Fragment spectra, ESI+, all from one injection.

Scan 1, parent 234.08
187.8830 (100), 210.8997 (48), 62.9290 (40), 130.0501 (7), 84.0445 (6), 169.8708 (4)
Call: Likely inorganic or metal-containing ion. tR 9.6 min.

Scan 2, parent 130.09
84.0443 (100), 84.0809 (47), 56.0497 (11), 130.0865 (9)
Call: No confident formula. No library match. tR 9.6 min.

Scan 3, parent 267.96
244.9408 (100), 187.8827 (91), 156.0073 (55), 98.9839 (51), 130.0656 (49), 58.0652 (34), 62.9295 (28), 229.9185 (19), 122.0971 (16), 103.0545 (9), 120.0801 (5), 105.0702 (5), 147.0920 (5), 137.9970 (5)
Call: By mass alone: 58.0652 C3H8N+. No confident formula. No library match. tR 9.6 min.

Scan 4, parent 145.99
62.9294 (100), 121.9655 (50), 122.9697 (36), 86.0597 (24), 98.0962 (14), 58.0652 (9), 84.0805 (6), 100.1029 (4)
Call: Likely inorganic or metal-containing ion. tR 9.7 min.

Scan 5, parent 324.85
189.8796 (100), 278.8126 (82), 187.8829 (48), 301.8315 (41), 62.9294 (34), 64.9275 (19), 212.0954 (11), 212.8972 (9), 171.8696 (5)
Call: Likely inorganic or metal-containing ion. tR 9.7 min.

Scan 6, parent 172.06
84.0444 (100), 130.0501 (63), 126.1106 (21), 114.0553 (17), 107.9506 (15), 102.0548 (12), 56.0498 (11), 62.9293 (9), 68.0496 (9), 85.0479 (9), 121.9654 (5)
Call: By mass alone: 130.0501 C5H8NO3+, 114.0553 C5H8NO2+, 102.0548 C4H8NO2+, 84.0444 C4H6NO+, 68.0496 C4H6N+, 56.0498 C3H6N+. Often a marker: 84.0444 (glutamate or glutamine fragment); isomers are possible. No confident formula. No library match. tR 9.7 min.

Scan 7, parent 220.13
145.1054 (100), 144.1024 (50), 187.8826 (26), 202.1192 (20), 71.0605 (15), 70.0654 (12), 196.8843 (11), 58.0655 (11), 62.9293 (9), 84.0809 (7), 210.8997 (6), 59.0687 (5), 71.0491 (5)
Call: By mass alone: 144.1024 C7H14NO2+, 84.0809 C5H10N+, 71.0605 C3H7N2+, 71.0491 C4H7O+, 70.0654 C4H8N+, 58.0655 C3H8N+. No confident formula. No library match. tR 9.7 min.

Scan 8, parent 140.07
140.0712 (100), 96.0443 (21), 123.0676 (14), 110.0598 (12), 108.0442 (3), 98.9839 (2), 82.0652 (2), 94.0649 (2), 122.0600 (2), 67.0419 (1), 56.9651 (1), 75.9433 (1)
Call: By mass alone: 122.0600 C7H8NO+, 110.0598 C6H8NO+, 108.0442 C6H6NO+, 96.0443 C5H6NO+, 94.0649 C6H8N+, 82.0652 C5H8N+. No confident formula. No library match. tR 9.7 min.

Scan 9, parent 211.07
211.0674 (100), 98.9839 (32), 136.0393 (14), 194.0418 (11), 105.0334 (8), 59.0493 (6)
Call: By mass alone: 59.0493 C3H7O+. No confident formula. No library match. tR 9.7 min.

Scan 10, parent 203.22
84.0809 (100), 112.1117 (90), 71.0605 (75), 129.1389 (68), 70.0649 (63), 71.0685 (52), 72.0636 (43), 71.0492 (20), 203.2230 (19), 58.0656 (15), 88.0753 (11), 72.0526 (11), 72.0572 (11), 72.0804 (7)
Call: No confident formula. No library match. tR 9.7 min.

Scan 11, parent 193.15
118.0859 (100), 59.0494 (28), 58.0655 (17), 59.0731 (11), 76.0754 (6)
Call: By mass alone: 58.0655 C3H8N+. No confident formula. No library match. tR 9.7 min.

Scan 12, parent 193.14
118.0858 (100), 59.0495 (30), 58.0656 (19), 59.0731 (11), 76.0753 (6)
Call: By mass alone: 118.0858 C5H12NO2+. No confident formula. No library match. tR 9.7 min.

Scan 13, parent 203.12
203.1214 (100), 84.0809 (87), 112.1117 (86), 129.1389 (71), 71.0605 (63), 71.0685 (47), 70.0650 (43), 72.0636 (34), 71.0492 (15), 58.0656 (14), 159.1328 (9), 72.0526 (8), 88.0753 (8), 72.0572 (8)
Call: By mass alone: 129.1389 C7H17N2+, 112.1117 C7H14N+, 88.0753 C4H10NO+, 84.0809 C5H10N+, 71.0605 C3H7N2+, 71.0492 C4H7O+, 70.0650 C4H8N+, 58.0656 C3H8N+. Often a marker: 84.0809 (lysine or pipecolate immonium), 70.0650 (proline immonium); isomers are possible. No confident formula. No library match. tR 9.7 min.

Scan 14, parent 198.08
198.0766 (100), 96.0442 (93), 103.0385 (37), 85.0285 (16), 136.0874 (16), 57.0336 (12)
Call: By mass alone: 136.0874 C7H10N3+. No confident formula. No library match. tR 9.7 min.

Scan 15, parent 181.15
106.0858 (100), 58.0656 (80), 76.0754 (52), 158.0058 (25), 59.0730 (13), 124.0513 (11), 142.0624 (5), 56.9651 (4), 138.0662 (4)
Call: No confident formula. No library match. tR 9.7 min.

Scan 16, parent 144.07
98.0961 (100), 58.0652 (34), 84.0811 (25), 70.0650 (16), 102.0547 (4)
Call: By mass alone: 98.0961 C6H12N+, 84.0811 C5H10N+, 70.0650 C4H8N+. Often a marker: 84.0811 (lysine or pipecolate immonium), 70.0650 (proline immonium); isomers are possible. No confident formula. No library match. tR 9.7 min.

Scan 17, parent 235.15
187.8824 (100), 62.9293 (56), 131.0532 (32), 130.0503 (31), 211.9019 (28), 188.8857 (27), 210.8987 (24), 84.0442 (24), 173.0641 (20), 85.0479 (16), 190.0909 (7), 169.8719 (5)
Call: No confident formula. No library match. tR 9.7 min.

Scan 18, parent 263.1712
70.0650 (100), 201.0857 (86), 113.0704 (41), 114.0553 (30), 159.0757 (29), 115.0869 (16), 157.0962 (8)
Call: By mass alone: 115.0869 C5H11N2O+, 114.0553 C5H8NO2+, 70.0650 C4H8N+. Often a marker: 70.0650 (proline immonium); isomers are possible. No confident formula. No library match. tR 9.8 min.

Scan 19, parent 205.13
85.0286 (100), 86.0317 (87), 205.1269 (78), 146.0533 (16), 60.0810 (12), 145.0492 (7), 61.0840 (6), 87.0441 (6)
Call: By mass alone: 60.0810 C3H10N+. No confident formula. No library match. tR 9.8 min.

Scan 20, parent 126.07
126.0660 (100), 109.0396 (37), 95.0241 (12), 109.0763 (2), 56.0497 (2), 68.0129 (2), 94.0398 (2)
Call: No confident formula. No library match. tR 9.8 min.

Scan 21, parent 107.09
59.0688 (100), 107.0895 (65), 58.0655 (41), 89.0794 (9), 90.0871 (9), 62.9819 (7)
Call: Tentative composition C4H12NO2+. The selected precursor is its M+1 isotope peak. tR 9.8 min.

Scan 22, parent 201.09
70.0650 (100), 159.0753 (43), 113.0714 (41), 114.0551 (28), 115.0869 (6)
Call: By mass alone: 70.0650 C4H8N+. Often a marker: 70.0650 (proline immonium); isomers are possible. No confident formula. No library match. tR 9.8 min.

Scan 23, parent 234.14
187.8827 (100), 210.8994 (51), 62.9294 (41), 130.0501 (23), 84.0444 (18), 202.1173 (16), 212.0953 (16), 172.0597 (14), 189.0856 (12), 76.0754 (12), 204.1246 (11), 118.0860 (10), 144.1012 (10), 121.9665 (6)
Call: No confident formula. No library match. tR 9.8 min.

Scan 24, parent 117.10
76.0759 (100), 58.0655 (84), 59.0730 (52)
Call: No confident formula. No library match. tR 9.8 min.

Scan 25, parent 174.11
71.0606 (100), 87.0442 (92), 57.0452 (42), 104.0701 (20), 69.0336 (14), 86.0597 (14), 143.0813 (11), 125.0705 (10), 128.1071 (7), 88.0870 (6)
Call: By mass alone: 143.0813 C6H11N2O2+. No confident formula. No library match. tR 9.8 min.

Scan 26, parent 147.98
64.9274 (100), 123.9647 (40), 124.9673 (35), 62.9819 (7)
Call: Likely inorganic or metal-containing ion. tR 9.8 min.

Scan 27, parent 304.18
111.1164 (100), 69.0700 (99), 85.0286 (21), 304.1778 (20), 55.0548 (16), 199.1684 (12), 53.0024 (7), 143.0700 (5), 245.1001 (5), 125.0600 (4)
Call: By mass alone: 111.1164 C8H15+, 85.0286 C4H5O2+, 69.0700 C5H9+. No confident formula. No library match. tR 9.8 min.

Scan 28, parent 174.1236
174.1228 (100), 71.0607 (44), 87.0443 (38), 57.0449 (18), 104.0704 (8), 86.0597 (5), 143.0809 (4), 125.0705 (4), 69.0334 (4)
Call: By mass alone: 104.0704 C4H10NO2+, 87.0443 C4H7O2+, 86.0597 C4H8NO+, 71.0607 C3H7N2+, 69.0334 C4H5O+, 57.0449 C2H5N2+. No confident formula. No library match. tR 9.8 min.

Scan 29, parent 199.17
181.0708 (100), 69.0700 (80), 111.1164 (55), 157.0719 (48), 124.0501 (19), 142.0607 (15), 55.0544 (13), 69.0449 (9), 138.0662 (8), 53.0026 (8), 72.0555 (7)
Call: By mass alone: 111.1164 C8H15+, 69.0700 C5H9+, 55.0544 C4H7+. No confident formula. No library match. tR 9.8 min.

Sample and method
Organism: Homo sapiens
Acquired on: Q Exactive
Method: pHILIC, Q Exactive, positive mode MS/MS
Extract: chloroform/methanol/water (1:3:1)
Clinical group: resistant hypertension patients
Smoking: NonSmoker
Material: urine
Data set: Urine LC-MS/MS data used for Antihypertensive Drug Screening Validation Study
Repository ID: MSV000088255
